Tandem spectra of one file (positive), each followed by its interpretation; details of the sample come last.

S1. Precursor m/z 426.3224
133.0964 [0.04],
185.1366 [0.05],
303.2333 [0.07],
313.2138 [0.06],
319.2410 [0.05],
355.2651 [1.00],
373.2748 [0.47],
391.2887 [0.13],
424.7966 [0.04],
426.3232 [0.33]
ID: Ion formula probably C24H44NO5+. Another ion of the same compound would help confirm this. tR 33 s.
Peaks: m/z 426.3232 C24H44NO5+ precursor; m/z 373.2748 C24H37O3+; m/z 355.2651 C24H35O2+

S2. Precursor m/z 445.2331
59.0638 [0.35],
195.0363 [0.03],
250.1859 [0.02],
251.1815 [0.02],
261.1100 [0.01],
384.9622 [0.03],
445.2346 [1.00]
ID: Ion formula probably C24H33N2O6+. Another ion of the same compound would help confirm this. tR 33 s.

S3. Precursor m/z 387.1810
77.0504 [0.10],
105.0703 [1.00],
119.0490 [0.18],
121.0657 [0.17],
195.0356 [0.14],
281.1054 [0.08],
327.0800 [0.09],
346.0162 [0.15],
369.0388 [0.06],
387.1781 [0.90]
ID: Ion formula probably C22H27O6+. A better scan would help confirm this. tR 35 s.
Possible structures for C22H26O6 [M+H]+ (probability): 0.25 Cc1ccc(C2OC3COC(c4ccc(C)cc4)OC3C(C(O)CO)O2)cc1; 0.07 Cc1cccc(C2OC3COC(c4cccc(C)c4)OC3C(C(O)CO)O2)c1; 0.04 Cc1ccc(C2OC3COC(c4ccccc4C)OC3C(C(O)CO)O2)cc1; 0.04 Cc1ccccc1C1OC2COC(c3ccccc3C)OC2C(C(O)CO)O1; 0.60 not listed
Peaks: m/z 387.1781 C22H27O6+ precursor; m/z 121.0657 C8H9O+; m/z 119.0490 C8H7O+; m/z 105.0703 C8H9+

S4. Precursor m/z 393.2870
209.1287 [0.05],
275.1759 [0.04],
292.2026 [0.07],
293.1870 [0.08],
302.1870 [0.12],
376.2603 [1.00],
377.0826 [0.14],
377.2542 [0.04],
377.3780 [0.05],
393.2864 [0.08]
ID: [M+NH4]+ of C21H33N3O3; best candidate, uncertain: CC(C)(C)C(=O)Nc1cc(NC(=O)C(C)(C)C)cc(NC(=O)C(C)(C)C)c1. Class: Benzene and substituted derivatives. tR 35 s.
Possible structures for C21H33N3O3 [M+NH4]+ (probability): 0.64 CC(C)(C)C(=O)Nc1cc(NC(=O)C(C)(C)C)cc(NC(=O)C(C)(C)C)c1; 0.05 N-[3,5-bis(2-methylbutanoylamino)phenyl]-2-methylbutanamide, CCC(C)C(=O)Nc1cc(NC(=O)C(C)CC)cc(NC(=O)C(C)CC)c1; 0.31 not listed
Peaks: m/z 393.2864 C21H37N4O3+ precursor; m/z 377.2542 C20H33N4O3+; m/z 376.2603 C21H34N3O3+; m/z 302.1870 C19H26O3+•; m/z 293.1870 C16H25N2O3+; m/z 292.2026 C16H26N3O2+; m/z 275.1759 C16H23N2O2+; m/z 209.1287 C11H17N2O2+

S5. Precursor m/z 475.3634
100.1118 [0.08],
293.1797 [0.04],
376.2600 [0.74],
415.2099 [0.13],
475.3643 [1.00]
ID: Formula candidates: C27H47N4O3+ (45% of fragment height). Low-mass fragments fit 100.1118 C6H14N+. tR 38 s.

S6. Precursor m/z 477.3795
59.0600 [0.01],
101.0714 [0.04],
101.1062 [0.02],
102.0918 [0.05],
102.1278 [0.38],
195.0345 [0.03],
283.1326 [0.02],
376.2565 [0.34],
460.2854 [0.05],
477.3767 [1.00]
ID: Low-mass fragments fit 102.1278 C6H16N+, 102.0918 C5H12NO+, 101.0714 C4H9N2O+. tR 38 s.

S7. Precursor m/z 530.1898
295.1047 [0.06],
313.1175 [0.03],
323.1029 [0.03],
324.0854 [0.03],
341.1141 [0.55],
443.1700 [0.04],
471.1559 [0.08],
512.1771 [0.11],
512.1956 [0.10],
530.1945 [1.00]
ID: Formula candidates: C27H29N3NaO7+ (90% of fragment height). tR 38 s.

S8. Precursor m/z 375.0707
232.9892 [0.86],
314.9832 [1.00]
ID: Likely inorganic or metal-containing ion. A better scan would help confirm this. tR 39 s.

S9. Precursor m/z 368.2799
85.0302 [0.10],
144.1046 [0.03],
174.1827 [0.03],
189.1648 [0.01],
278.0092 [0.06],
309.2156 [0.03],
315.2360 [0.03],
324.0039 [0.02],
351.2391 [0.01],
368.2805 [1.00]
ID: Ion formula probably C21H38NO4+. A better scan would help confirm this. tR 44 s.

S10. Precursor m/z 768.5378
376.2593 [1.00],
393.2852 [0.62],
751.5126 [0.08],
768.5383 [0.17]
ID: Ion formula probably C42H70N7O6+. Another ion of the same compound would help confirm this. tR 46 s.
Peaks: m/z 768.5383 C42H70N7O6+ precursor; m/z 751.5126 C42H67N6O6+; m/z 393.2852 C21H37N4O3+; m/z 376.2593 C21H34N3O3+

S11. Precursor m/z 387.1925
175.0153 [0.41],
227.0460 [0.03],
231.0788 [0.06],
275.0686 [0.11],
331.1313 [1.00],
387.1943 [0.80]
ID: Formula candidates: C19H32O6P+ (77% of fragment height); C24H28NaO3+ (77% of fragment height). The first would be C19H31O6P as [M+H]+. Under C19H32O6P+: assigned ions: 331.1313 C15H24O6P+, 275.0686 C11H16O6P+, 231.0788 C10H16O4P+, 175.0153 C6H8O4P+. Neutral losses: C4H8 to 331.1313. tR 47 s.

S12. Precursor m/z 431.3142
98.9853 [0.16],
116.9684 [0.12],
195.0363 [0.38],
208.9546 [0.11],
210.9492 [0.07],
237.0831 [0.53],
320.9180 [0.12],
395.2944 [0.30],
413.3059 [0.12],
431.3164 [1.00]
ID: Ion formula probably C27H43O4+. A better scan would help confirm this. tR 48 s.

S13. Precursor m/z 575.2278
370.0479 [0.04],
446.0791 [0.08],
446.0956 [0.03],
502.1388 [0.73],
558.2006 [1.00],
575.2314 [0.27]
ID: Formula candidates: C29H34F3N4O3S+ (82% of fragment height). Neutral losses: NH3 to 558.2006. tR 51 s.

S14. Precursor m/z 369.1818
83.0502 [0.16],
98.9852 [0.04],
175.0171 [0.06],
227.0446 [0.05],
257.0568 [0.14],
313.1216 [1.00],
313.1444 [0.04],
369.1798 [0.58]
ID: Formula candidates: C19H30O5P+ (52% of fragment height). The first would be C19H29O5P as [M+H]+. Under C19H30O5P+: fragments: 313.1216 C15H22O5P+, 257.0568 C11H14O5P+, 83.0502 C5H7O+. Neutral losses: C4H8 to 313.1216. tR 52 s.

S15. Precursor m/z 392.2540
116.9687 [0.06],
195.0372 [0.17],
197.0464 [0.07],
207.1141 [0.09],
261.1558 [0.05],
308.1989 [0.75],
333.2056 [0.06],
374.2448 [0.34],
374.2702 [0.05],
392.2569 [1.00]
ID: C21H34N3O4+; most likely C21H33N3O4 as [M+H]+. No structure assigned. A better scan would help confirm this. tR 52 s.
Peaks: m/z 392.2569 C21H34N3O4+ precursor; m/z 374.2448 C21H32N3O3+; m/z 333.2056 C20H29O4+; m/z 207.1141 C11H15N2O2+

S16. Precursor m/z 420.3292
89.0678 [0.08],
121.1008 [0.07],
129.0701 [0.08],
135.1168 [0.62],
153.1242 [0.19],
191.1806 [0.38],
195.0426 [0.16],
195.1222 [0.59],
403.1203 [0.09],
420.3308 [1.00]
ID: Ion formula probably C22H46NO6+. A better scan would help confirm this. tR 52 s.
Peaks: m/z 420.3308 C22H46NO6+ precursor; m/z 195.1222 C8H19O5+; m/z 191.1806 C14H23+; m/z 135.1168 C10H15+; m/z 129.0701 C10H9+; m/z 121.1008 C9H13+

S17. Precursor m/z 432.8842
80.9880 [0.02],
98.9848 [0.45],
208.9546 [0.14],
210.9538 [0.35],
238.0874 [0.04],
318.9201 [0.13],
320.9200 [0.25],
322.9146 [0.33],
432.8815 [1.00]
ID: Likely inorganic or metal-containing ion. tR 53 s.

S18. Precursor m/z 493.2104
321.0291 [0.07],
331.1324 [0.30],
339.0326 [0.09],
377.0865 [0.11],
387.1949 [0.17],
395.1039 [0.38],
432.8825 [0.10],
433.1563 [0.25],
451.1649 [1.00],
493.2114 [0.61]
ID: Ion formula probably C22H39O8P2+. Another ion of the same compound would help confirm this. tR 53 s.
Peaks: m/z 493.2114 C22H39O8P2+ precursor; m/z 451.1649 C19H33O8P2+; m/z 433.1563 C19H31O7P2+; m/z 395.1039 C15H25O8P2+; m/z 321.0291 C11H15O7P2+

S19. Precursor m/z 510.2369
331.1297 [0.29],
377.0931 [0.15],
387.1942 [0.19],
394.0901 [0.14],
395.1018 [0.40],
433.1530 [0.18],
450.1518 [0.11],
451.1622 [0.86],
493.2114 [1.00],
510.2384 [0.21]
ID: Ion formula probably C22H42NO8P2+. A better scan would help confirm this. tR 53 s.

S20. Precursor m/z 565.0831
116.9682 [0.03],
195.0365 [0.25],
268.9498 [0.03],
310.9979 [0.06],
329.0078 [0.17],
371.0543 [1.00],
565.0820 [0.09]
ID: Formula candidates: C25H27O9P2S+ (87% of fragment height). The first would be C25H26O9P2S as [M+H]+. tR 53 s.

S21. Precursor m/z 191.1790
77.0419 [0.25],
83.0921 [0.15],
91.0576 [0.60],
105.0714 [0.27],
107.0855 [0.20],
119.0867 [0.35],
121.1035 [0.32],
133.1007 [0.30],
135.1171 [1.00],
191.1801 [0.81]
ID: The ion is C14H23+. A better scan would help confirm this. tR 54 s.

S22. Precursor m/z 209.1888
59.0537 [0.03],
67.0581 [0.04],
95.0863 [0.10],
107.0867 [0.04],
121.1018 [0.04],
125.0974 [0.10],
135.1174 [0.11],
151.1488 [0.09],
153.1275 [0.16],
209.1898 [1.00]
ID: The ion is C14H25O+. A better scan would help confirm this. tR 54 s.
Peaks: m/z 209.1898 C14H25O+ precursor; m/z 153.1275 C10H17O+; m/z 151.1488 C11H19+; m/z 135.1174 C10H15+; m/z 121.1018 C9H13+; m/z 95.0863 C7H11+

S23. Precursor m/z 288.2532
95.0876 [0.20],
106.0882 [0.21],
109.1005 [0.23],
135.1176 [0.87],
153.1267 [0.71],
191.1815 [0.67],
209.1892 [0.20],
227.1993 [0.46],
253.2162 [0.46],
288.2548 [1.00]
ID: [M+H]+ of C16H33NO3; probably Lauryl diethanolamide, CCCCCCCCCCCC(=O)N(CCO)CCO or a near isomer. A better scan would help confirm this. tR 54 s.
Possible structures for C16H33NO3 [M+H]+ (probability): 0.83 Lauryl diethanolamide, CCCCCCCCCCCC(=O)N(CCO)CCO; 0.17 not listed
Peaks: m/z 288.2548 C16H34NO3+ precursor; m/z 253.2162 C16H29O2+; m/z 209.1892 C14H25O+; m/z 153.1267 C10H17O+; m/z 135.1176 C10H15+; m/z 109.1005 C8H13+

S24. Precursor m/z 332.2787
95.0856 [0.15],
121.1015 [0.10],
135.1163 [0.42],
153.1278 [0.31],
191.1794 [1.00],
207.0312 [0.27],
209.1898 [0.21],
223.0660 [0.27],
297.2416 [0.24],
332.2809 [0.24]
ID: Ion formula probably C18H38NO4+. This spectrum alone may not be enough to confirm it. Much of the strong signal is not assigned to this ion. tR 55 s.

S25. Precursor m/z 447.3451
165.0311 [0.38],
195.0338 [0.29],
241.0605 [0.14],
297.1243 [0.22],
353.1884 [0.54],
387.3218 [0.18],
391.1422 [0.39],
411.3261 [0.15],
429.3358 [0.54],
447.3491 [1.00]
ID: Neutral losses: H2O to 429.3358, 2 H2O to 411.3261. tR 55 s.

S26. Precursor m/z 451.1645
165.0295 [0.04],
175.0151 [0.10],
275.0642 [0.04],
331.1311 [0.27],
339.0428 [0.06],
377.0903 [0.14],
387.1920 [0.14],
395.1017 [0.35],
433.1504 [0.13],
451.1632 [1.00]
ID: Formula candidates: C21H28N2O7P+ (75% of fragment height). Neutral losses: C4H8 to 395.1017. tR 56 s.

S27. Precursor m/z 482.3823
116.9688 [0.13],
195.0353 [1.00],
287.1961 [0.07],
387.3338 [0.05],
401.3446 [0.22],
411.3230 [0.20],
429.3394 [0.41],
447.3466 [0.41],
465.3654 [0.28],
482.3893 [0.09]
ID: Ion formula probably C28H52NO5+. A better scan would help confirm this. tR 56 s.

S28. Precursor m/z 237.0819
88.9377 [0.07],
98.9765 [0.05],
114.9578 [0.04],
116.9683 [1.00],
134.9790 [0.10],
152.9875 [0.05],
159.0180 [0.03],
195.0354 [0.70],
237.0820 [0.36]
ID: Reads as calcium adduct ion (CaC8H21O3S+). tR 57 s.

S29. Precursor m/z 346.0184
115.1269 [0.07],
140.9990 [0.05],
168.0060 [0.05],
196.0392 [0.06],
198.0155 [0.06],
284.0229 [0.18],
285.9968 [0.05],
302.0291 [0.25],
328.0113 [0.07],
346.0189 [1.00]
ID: Likely metal adduct ion. tR 57 s.

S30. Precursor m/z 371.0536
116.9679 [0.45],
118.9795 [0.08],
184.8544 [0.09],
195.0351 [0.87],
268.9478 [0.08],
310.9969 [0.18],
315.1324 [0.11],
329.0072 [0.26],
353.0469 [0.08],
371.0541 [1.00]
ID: Likely metal adduct ion. tR 57 s.

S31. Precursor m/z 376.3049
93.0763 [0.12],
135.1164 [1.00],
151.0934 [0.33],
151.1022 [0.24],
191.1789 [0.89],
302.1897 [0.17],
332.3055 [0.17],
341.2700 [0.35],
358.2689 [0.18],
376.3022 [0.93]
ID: Formula candidates: C20H42NO5+ (38% of fragment height). Neutral losses: H2O + NH3 to 341.2700. Low-mass fragments fit 135.1164 C10H15+. tR 57 s.

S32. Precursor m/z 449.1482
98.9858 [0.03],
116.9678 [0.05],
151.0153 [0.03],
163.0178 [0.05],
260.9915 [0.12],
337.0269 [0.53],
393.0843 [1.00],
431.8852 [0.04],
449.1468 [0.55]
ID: Ion formula probably C19H31O8P2+. A better scan would help confirm this. tR 57 s.
Possible structures for C19H30O8P2 [M+H]+ (probability): 0.32 CC(C)(C)c1ccc(OP2(=O)OCC3(COP(=O)(O)OC3)CO2)c(C(C)(C)C)c1; 0.68 not listed
Peaks: m/z 449.1468 C19H31O8P2+ precursor; m/z 393.0843 C15H23O8P2+; m/z 260.9915 C5H11O8P2+

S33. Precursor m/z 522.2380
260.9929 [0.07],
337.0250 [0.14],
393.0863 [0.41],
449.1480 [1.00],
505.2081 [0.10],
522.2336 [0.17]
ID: No confident match or formula. tR 59 s.

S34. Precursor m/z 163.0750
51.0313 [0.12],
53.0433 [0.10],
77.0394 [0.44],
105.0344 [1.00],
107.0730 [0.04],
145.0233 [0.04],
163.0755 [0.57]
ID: C10H11O2+; most likely C10H10O2 as [M+H]+. No structure assigned. A better scan would help confirm this. tR 59 s.
Possible structures for C10H10O2 [M+H]+ (probability): 0.30 [6-(2-methoxyethenyl)cyclohexa-2,4-dien-1-ylidene]methanone, COC=CC1C=CC=CC1=C=O; 0.17 Benzoylacetone, CC(=O)CC(=O)c1ccccc1; 0.08 cyclopropyl benzoate, O=C(OC1CC1)c1ccccc1; 0.03 Allyl benzoate, C=CCOC(=O)c1ccccc1; 0.42 not listed
Peaks: m/z 163.0755 C10H11O2+ precursor; m/z 105.0344 C7H5O+; m/z 77.0394 C6H5+

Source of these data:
Sample origin: Homo sapiens
Material: plasma
Method: QTOF positive mode
Data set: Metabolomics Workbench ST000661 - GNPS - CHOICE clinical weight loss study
